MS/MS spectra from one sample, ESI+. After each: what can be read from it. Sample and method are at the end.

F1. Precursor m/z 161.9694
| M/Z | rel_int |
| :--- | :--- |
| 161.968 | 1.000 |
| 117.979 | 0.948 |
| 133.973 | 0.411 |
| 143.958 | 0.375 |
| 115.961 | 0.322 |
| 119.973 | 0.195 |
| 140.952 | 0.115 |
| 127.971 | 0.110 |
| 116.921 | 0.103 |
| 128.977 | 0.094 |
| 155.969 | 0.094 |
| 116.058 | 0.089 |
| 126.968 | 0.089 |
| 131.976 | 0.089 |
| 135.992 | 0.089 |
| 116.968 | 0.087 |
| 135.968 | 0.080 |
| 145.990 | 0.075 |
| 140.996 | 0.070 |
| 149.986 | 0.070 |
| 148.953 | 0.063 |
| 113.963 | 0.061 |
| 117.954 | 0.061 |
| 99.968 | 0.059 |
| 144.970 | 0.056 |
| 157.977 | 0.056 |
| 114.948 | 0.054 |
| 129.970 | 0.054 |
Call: Likely inorganic or metal-containing ion. (p = 0.80). Retention time: 14.8 min.

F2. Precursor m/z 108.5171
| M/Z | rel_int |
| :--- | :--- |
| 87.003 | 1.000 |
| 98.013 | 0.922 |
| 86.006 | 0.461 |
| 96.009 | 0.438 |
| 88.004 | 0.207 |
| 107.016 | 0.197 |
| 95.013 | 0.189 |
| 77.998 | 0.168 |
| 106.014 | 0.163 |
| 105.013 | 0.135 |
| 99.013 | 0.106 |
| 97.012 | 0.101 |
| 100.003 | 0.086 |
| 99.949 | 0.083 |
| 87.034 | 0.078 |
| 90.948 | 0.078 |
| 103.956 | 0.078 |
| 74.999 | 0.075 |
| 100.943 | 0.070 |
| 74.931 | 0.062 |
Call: No confident formula. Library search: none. Retention time: 14.8 min.

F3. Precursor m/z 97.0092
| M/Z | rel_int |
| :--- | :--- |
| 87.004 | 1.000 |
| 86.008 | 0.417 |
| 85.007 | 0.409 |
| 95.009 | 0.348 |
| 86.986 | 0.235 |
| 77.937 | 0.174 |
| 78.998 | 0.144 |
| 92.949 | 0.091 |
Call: Ion formula probably C2H3F2O2+. This scan alone may not settle the call. Much of the strong signal is not assigned to this ion. Retention time: 14.8 min.

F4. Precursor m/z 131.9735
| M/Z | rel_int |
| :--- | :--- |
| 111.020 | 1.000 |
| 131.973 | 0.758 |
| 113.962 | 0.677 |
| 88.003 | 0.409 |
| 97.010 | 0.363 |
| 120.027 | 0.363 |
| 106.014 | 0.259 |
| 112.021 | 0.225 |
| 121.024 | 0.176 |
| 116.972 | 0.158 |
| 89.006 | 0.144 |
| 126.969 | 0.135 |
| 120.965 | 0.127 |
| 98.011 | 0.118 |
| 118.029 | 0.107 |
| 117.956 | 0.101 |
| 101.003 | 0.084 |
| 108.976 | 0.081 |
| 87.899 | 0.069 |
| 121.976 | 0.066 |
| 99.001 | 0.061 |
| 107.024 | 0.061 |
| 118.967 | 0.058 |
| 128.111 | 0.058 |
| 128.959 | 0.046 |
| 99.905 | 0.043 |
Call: Reads as iron adduct ion (FeC2H6NO2+). This scan alone may not settle the call. (p = 0.92). Retention time: 14.8 min.

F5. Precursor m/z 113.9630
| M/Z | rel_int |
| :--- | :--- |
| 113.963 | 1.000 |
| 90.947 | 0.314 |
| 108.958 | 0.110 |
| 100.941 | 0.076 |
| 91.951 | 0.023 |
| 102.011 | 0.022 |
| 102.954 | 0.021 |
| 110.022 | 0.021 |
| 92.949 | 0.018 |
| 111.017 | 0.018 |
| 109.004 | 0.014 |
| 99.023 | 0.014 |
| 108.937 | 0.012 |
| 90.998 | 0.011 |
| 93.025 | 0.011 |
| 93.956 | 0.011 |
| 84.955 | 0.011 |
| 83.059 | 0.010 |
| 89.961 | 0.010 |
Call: Likely inorganic or metal-containing ion. (p = 0.80). Retention time: 14.8 min.

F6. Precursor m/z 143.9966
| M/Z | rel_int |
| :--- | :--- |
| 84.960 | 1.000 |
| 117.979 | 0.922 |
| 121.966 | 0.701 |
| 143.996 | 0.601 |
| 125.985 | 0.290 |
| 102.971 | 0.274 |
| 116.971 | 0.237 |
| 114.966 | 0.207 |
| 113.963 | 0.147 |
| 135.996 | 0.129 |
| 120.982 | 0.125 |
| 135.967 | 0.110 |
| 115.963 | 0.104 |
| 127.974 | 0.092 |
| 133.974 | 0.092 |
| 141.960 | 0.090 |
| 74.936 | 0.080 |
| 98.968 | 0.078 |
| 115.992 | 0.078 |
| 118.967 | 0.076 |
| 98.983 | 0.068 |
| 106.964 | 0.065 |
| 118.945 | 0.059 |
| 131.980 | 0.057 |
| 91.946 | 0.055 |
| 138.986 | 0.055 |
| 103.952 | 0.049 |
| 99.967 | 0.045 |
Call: Likely inorganic or metal-containing ion. (p = 0.80). Retention time: 14.8 min.

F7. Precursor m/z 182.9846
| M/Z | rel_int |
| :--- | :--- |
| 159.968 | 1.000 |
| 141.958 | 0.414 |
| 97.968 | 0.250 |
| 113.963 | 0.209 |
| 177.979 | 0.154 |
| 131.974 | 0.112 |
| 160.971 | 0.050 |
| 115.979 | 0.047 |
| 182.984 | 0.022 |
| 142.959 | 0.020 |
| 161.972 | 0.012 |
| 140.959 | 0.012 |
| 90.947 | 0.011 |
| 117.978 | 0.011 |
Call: Likely inorganic or metal-containing ion. (p = 0.80). Retention time: 14.9 min.

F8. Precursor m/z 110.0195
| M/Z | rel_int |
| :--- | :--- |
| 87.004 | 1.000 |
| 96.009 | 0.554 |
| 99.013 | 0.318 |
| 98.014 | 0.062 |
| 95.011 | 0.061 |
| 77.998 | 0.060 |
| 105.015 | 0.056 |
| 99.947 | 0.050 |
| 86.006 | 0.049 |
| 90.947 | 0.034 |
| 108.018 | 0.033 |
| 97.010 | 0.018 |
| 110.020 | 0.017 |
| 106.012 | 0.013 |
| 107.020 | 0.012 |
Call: Reads as magnesium adduct ion (MgC2H7O2Na+). (p = 0.81). Retention time: 14.9 min.

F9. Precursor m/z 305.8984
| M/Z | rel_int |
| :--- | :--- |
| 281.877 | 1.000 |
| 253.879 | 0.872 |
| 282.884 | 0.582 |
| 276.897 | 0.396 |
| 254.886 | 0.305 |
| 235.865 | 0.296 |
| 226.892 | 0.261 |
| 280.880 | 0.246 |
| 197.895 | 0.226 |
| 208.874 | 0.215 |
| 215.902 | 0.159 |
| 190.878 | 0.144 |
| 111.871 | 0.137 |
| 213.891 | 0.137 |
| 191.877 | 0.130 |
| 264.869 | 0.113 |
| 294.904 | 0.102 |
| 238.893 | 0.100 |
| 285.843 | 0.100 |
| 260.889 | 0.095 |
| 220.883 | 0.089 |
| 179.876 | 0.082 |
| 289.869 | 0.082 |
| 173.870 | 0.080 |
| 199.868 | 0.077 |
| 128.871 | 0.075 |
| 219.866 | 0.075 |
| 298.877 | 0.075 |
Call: Likely inorganic or metal-containing ion. This scan alone may not settle the call. (p = 0.78). Retention time: 14.9 min.

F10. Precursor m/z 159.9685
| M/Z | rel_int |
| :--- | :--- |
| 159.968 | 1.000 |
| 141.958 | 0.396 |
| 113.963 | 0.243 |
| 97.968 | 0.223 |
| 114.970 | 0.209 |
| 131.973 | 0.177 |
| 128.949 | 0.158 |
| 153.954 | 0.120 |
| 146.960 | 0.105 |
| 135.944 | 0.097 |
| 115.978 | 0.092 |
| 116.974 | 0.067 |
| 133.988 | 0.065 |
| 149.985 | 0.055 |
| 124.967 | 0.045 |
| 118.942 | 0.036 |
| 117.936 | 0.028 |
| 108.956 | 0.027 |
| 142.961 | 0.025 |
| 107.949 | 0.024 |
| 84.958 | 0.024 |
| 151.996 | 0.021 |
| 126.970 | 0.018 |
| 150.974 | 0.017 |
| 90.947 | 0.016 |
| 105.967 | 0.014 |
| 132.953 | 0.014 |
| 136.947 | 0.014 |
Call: Likely inorganic or metal-containing ion. (p = 0.80). Retention time: 14.9 min.

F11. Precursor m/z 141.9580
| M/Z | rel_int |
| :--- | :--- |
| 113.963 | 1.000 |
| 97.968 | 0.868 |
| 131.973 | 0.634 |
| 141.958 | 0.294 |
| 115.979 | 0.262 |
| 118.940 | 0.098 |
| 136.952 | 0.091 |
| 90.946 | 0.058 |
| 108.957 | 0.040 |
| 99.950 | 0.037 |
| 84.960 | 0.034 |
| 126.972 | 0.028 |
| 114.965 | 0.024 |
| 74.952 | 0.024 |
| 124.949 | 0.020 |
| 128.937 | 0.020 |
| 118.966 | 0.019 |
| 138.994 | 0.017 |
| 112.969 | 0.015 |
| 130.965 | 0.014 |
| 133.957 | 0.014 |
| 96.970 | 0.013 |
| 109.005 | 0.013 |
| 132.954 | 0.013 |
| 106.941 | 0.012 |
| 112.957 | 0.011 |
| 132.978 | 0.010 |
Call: Likely inorganic or metal-containing ion. (p = 0.80). Retention time: 14.9 min.

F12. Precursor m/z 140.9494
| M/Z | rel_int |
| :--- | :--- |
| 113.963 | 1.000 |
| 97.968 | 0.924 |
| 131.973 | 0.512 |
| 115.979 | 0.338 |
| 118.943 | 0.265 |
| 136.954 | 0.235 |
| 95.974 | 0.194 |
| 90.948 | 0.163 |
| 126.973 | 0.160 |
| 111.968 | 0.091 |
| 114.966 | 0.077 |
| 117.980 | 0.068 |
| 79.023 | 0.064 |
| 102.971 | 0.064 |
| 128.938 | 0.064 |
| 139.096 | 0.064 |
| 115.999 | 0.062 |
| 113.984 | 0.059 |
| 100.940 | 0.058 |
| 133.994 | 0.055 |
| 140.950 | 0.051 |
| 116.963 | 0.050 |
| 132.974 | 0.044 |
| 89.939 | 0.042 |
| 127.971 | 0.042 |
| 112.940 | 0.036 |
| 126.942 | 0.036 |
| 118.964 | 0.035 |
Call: Likely inorganic or metal-containing ion. (p = 0.80). Retention time: 15.0 min.

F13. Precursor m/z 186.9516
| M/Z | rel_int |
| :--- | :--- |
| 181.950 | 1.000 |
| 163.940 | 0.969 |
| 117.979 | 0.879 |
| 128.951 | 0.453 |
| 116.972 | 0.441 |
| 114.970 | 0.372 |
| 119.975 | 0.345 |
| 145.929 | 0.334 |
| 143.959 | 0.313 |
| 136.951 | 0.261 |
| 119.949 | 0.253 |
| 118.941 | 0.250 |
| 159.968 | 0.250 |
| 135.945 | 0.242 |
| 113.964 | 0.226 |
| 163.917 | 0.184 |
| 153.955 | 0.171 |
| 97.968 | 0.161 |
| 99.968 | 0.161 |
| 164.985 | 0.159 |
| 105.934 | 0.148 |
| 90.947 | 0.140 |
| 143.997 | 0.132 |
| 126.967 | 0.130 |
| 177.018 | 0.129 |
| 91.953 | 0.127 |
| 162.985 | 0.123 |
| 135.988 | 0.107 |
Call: Likely inorganic or metal-containing ion. (p = 0.80). Retention time: 15.0 min.

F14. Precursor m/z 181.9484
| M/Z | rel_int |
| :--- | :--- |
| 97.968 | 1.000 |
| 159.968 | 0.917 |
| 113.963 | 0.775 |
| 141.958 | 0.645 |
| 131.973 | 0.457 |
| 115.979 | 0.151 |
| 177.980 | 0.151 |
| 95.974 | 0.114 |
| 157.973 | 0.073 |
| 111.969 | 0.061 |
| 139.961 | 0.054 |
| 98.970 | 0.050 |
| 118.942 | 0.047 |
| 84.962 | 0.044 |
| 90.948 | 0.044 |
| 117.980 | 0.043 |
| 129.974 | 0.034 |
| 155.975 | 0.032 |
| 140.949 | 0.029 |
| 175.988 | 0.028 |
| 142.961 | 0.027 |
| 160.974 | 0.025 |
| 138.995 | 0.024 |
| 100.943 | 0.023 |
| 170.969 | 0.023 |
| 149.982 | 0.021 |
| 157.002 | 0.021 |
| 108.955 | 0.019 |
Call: Likely inorganic or metal-containing ion. (p = 0.80). Retention time: 15.0 min.

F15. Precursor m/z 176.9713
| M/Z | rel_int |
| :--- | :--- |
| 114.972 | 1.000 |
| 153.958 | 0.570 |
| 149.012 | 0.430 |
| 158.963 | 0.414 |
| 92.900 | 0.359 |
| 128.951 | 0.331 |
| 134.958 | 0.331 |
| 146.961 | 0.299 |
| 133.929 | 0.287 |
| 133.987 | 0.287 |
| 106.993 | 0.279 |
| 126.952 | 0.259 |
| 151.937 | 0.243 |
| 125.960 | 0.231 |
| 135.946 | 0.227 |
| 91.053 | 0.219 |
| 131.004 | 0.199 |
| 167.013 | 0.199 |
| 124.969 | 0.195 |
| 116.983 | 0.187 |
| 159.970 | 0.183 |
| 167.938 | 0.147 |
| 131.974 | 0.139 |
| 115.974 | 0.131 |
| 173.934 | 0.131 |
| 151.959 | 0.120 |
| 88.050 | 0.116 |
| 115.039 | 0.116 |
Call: Ion formula probably CH7O6P2+. Much of the strong signal is not assigned to this ion. Retention time: 15.0 min.

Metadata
Acquired on: maXis
Sample: run type: pooled QC
Dataset: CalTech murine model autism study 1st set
